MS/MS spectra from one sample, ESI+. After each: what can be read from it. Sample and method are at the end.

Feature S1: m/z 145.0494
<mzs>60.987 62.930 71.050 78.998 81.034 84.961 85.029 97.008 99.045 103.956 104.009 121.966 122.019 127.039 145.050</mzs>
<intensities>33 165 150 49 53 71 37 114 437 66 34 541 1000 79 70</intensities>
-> The ion is C6H9O4+. Much of the strong signal is not assigned to this ion. Retention 1.0 min.

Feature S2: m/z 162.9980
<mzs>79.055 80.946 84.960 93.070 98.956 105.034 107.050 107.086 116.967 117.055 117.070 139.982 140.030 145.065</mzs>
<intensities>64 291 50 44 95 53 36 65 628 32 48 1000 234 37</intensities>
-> No formula scored well. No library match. Retention 1.1 min.

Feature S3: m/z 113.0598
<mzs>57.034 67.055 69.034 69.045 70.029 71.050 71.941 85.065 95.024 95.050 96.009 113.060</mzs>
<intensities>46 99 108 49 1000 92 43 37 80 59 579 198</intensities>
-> Ion C6H9O2+, likely [M+H]+ of C6H8O2; structure open. Retention 1.0 min.

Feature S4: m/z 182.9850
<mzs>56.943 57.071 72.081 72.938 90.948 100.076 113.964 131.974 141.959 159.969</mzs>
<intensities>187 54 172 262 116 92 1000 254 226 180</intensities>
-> Reads as inorganic or metal-containing ion. Estimated probability 0.80. Retention 0.9 min.

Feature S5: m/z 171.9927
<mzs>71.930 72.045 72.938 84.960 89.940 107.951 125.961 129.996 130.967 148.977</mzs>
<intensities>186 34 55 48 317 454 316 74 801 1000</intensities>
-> Reads as inorganic or metal-containing ion. Estimated probability 0.80. Retention 0.9 min.

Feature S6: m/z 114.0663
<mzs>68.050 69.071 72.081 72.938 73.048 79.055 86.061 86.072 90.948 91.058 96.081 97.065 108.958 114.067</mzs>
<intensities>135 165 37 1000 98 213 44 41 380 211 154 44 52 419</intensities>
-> The ion is C4H8N3O+. This scan alone may not settle the call. Retention 1.0 min.

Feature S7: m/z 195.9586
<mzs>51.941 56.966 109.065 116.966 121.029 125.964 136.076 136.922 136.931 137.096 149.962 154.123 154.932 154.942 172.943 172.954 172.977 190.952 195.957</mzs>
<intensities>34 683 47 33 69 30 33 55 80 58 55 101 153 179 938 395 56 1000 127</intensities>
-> Reads as inorganic or metal-containing ion. Estimated probability 0.80. Retention 1.0 min.

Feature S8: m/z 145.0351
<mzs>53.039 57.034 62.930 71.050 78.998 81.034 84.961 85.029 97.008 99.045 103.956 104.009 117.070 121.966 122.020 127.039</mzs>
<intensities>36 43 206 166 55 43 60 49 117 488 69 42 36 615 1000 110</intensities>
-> No formula scored well. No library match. Retention 1.0 min.

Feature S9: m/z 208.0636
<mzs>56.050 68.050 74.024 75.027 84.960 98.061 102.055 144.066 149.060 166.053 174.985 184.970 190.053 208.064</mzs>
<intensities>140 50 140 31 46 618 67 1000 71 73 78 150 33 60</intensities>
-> Tentatively N-Acetylmethionine sulfoxide, CC(=O)NC(CCS(C)=O)C(=O)O (C7H13NO4S, [M+H]+). Class: Carboxylic acids and derivatives. Estimated probability 0.66. Retention 1.1 min.
Chance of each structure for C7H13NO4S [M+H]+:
  0.66 N-Acetylmethionine sulfoxide, CC(=O)NC(CCS(C)=O)C(=O)O
  0.34 something else
Peak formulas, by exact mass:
  56.050 C3H6N+
  68.050 C4H6N+
  74.024 C2H4NO2+
  98.061 C5H8NO+
  102.055 C4H8NO2+
  144.066 C6H10NO3+ (loss of CH4OS)
  166.053 C5H12NO3S+ (loss of C2H2O)
  208.064 C7H14NO4S+ precursor

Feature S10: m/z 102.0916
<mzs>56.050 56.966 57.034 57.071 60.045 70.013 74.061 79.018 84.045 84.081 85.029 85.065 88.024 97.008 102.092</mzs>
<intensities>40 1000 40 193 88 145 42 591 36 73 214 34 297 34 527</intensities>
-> The ion is C5H12NO+. This scan alone may not settle the call. Much of the strong signal is not assigned to this ion. Retention 1.1 min.

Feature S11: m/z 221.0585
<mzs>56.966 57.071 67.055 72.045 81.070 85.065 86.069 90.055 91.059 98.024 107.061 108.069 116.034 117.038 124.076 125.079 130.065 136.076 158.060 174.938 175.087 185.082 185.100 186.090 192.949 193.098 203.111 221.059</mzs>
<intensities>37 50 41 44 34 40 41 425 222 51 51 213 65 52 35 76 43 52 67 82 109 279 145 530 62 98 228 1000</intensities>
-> The ion is C10H10ClN4+. This scan alone may not settle the call. Retention 0.9 min.

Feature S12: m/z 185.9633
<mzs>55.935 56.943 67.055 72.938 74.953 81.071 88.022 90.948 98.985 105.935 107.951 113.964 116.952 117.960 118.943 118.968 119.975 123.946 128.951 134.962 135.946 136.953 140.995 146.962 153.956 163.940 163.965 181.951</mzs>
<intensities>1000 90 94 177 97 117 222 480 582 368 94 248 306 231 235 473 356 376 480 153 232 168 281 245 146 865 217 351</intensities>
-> Reads as inorganic or metal-containing ion. Estimated probability 0.80. Retention 1.0 min.

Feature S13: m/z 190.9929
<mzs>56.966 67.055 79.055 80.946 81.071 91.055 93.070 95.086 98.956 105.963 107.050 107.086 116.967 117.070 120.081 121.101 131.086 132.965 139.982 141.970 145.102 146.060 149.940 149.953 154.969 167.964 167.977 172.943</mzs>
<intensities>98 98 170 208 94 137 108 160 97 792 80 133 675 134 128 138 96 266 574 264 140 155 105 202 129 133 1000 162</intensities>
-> Reads as inorganic or metal-containing ion. Estimated probability 0.80. Retention 0.9 min.

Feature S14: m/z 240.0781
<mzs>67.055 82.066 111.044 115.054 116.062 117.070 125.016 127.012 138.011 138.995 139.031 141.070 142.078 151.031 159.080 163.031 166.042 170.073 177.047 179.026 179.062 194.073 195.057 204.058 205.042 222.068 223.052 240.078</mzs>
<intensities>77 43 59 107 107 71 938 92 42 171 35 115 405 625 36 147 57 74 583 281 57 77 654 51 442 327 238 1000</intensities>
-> [M+H]+ of C12H14ClNO2, probably Hydroxynorketamine, NC1(c2ccccc2Cl)CCCC(O)C1=O. Class: Benzene and substituted derivatives. Estimated probability 0.72. Retention 1.0 min.
Chance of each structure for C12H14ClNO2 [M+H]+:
  0.72 Hydroxynorketamine, NC1(c2ccccc2Cl)CCCC(O)C1=O
  0.05 2-amino-2-(2-chlorophenyl)-5-hydroxycyclohexan-1-one, NC1(c2ccccc2Cl)CCC(O)CC1=O
  0.23 something else
Peak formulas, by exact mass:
  67.055 C5H7+
  82.066 C5H8N+
  111.044 C6H7O2+
  115.054 C9H7+
  116.062 C9H8+•
  117.070 C9H9+
  125.016 C7H6Cl+ chlorobenzyl
  138.011 C7H5ClN+
  138.995 C7H4ClO+
  141.070 C11H9+ (loss of CH6ClNO2)
  142.078 C11H10+•
  151.031 C9H8Cl+ (loss of C3H7NO2)
  163.031 C10H8Cl+ (loss of C2H7NO2)
  166.042 C9H9ClN+ (loss of C3H6O2)
  177.047 C11H10Cl+ (loss of CH5NO2)
  179.026 C10H8ClO+ (loss of C2H7NO)
  194.073 C11H13ClN+ (loss of CH2O2)
  195.057 C11H12ClO+ (loss of CH3NO)
  204.058 C12H11ClN+ (loss of 2 H2O)
  205.042 C12H10ClO+ (loss of H2O + NH3)
  222.068 C12H13ClNO+ (loss of H2O)
  223.052 C12H12ClO2+ (loss of NH3)
  240.078 C12H15ClNO2+ precursor

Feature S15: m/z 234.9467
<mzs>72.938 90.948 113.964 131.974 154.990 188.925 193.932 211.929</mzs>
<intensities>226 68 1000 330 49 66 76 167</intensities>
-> Reads as inorganic or metal-containing ion. Estimated probability 0.80. Retention 1.1 min.

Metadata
Organism or sample type: Mus musculus
Instrument: Q Exactive Plus
Study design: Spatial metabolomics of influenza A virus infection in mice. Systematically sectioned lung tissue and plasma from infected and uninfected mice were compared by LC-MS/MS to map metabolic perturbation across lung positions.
Health: influenza
Latitude and longitude as deposited: 35.19 N, 97.44 W
Method: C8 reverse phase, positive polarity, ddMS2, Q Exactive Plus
Material: lung tissue
Extract: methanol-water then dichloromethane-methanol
Treatment: influenza A virus infection
Dataset: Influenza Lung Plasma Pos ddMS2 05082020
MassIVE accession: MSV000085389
